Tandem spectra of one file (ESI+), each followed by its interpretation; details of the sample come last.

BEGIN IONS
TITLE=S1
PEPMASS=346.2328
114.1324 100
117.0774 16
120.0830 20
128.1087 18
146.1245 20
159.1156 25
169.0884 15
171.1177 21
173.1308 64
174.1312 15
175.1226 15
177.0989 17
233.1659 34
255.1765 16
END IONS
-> By mass alone: 171.1177 C13H15+, 128.1087 C7H14NO+. No confident formula. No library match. tR 202 s.

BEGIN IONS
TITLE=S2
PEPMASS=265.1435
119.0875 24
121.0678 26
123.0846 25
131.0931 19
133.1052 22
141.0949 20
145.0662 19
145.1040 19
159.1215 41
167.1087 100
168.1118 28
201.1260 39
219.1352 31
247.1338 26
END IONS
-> Composition C15H21O4+; not identified further. This scan alone may not settle the call. Much of the strong signal is not assigned to this ion. tR 208 s.

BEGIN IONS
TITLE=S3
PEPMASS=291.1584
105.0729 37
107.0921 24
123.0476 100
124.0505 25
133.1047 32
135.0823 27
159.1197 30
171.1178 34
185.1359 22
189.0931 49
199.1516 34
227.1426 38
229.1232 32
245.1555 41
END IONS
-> Composition C17H23O4+; not identified further. Much of the strong signal is not assigned to this ion. tR 257 s.

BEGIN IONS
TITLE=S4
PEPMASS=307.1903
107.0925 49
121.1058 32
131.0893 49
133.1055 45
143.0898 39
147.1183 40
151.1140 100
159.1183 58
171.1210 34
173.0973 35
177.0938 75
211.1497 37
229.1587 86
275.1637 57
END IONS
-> Ion formula probably C18H27O4+. Much of the strong signal is not assigned to this ion. tR 267 s.

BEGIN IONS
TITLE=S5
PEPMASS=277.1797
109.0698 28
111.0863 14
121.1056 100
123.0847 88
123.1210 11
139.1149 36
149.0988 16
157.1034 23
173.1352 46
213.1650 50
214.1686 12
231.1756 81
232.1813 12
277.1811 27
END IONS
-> Composition C17H25O3+; not identified further. This scan alone may not settle the call. Much of the strong signal is not assigned to this ion. tR 269 s.

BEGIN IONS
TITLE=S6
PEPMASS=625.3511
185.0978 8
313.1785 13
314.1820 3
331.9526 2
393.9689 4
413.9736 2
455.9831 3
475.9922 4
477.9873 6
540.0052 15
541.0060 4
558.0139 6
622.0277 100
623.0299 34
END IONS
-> Ion formula probably C40H49O6+. This ion alone may not settle the call. Much of the strong signal is not assigned to this ion. tR 274 s.

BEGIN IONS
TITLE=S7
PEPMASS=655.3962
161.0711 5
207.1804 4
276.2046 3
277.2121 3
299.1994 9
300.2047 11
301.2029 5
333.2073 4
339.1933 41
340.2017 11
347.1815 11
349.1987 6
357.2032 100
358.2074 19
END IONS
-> Ion formula probably C35H52FN6O5+. Confidence 0.58. tR 307 s.
Possible structures for C35H51FN6O5 [M+H]+ (probability): 21% CC(C(=O)NC(C(=O)N1CCCC1CN(CCc1ccc(F)cc1)C(=O)c1cn2c(n1)CCC2)C(C)(C)C)N(C)C(=O)OC(C)(C)C; 79% not listed
Peak formulas, by exact mass: 161.0711 = C9H9N2O+

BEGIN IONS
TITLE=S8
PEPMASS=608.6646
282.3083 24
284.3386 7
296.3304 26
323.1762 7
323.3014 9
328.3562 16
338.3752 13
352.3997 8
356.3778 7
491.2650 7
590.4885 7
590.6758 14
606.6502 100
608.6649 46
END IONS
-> Ion formula probably C41H86NO+. This scan alone may not settle the call. tR 661 s.

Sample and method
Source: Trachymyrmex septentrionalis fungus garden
Mass spectrometer: maXis
Study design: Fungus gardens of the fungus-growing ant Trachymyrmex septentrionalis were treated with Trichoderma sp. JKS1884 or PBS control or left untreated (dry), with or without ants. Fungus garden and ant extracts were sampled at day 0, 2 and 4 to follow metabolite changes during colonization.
Extract: dichloromethane:methanol 2:1
Time: day 2
Treatment: untreated (dry)
Material: fungus garden
Title: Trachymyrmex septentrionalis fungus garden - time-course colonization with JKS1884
